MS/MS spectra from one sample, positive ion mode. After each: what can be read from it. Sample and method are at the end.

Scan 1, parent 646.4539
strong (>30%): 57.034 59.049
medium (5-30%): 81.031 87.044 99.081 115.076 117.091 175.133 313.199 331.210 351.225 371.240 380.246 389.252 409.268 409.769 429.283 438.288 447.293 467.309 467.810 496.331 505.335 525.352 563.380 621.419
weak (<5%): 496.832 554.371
Small ions: 117.091 C6H13O2+, 115.076 C6H11O2+, 99.081 C6H11O+, 87.044 C4H7O2+, 59.049 C3H7O+, 57.034 C3H5O+. No formula scored well. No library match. It comes off at 22.4 min.

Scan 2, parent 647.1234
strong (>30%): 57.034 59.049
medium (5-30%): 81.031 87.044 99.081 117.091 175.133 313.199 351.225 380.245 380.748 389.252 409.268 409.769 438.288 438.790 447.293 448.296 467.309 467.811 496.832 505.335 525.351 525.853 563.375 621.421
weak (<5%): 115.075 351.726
Small ions: 117.091 C6H13O2+, 99.081 C6H11O+, 87.044 C4H7O2+, 59.049 C3H7O+, 57.034 C3H5O+. No formula scored well. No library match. It comes off at 22.5 min.

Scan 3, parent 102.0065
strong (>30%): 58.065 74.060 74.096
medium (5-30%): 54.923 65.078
No formula scored well. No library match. It comes off at 22.8 min.

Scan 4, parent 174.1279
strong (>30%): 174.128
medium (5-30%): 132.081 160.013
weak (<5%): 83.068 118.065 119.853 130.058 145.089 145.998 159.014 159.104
[M+H]+ of C12H15N; best candidate, uncertain: 2,2,4-Trimethyl-1,2-dihydroquinoline, CC1=CC(C)(C)Nc2ccccc21. (p = 0.67). It comes off at 23.2 min.
Assigned peaks: 174.128 = C12H16N+ precursor | 159.104 = C11H13N+• | 132.081 = C9H10N+ | 118.065 = C8H8N+
Candidates for C12H15N [M+H]+, with the chance of each: 2,2,4-Trimethyl-1,2-dihydroquinoline, CC1=CC(C)(C)Nc2ccccc21 0.67 | none of these 0.33

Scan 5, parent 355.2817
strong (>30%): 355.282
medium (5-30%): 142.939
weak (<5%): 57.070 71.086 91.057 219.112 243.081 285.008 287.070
Small ions: 71.086 C5H11+, 57.070 C4H9+. No formula scored well. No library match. It comes off at 23.4 min.

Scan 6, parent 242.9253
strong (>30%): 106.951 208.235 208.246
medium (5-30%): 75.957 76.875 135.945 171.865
Reads as inorganic or metal-containing ion. (p = 0.65). It comes off at 24.3 min.

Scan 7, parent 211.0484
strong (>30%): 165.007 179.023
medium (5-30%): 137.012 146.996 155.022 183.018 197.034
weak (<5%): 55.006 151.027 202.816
Reads as metal adduct ion. (p = 0.61). It comes off at 24.3 min.

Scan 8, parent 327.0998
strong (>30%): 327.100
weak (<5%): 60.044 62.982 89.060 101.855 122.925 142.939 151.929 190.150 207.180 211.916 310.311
Small ions: 89.060 C4H9O2+, 60.044 C2H6NO+. Possible markers: 89.060 (polyethylene glycol unit). No formula scored well. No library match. It comes off at 24.4 min.

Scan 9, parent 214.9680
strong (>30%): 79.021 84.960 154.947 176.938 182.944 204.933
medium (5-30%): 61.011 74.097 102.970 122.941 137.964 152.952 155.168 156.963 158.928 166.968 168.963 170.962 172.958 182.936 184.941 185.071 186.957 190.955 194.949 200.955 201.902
Reads as inorganic or metal-containing ion. (p = 0.65). It comes off at 24.6 min.

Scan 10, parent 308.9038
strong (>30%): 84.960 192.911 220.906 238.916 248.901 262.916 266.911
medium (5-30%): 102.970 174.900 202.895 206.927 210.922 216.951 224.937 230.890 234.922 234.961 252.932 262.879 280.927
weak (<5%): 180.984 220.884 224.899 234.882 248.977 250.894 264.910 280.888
Reads as inorganic or metal-containing ion. (p = 0.80). It comes off at 25.1 min.

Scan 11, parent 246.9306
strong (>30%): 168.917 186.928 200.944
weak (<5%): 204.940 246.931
Reads as inorganic or metal-containing ion. (p = 0.80). It comes off at 25.4 min.

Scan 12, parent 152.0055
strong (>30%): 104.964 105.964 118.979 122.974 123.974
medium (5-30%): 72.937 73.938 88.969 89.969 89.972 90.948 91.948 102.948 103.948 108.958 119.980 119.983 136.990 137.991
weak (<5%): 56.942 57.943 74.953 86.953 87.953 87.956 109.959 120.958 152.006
Reads as inorganic or metal-containing ion. (p = 0.80). It comes off at 25.4 min.

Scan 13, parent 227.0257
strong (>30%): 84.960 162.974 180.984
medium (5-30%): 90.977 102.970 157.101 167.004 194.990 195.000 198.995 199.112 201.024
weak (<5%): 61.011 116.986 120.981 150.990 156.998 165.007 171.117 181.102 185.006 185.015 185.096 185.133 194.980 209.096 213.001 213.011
Reads as inorganic or metal-containing ion. (p = 0.80). It comes off at 25.5 min.

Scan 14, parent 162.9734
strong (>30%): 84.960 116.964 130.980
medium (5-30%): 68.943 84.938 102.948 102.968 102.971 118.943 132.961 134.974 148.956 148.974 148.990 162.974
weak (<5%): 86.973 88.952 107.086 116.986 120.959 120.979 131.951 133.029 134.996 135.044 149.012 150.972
Reads as inorganic or metal-containing ion. (p = 0.80). It comes off at 25.5 min.

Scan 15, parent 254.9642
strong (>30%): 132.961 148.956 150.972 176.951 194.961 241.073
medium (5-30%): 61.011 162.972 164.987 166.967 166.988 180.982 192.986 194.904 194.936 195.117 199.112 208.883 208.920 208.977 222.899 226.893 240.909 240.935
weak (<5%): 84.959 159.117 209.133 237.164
Reads as inorganic or metal-containing ion. (p = 0.80). It comes off at 25.6 min.

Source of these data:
Acquired on: Q Exactive HF
Study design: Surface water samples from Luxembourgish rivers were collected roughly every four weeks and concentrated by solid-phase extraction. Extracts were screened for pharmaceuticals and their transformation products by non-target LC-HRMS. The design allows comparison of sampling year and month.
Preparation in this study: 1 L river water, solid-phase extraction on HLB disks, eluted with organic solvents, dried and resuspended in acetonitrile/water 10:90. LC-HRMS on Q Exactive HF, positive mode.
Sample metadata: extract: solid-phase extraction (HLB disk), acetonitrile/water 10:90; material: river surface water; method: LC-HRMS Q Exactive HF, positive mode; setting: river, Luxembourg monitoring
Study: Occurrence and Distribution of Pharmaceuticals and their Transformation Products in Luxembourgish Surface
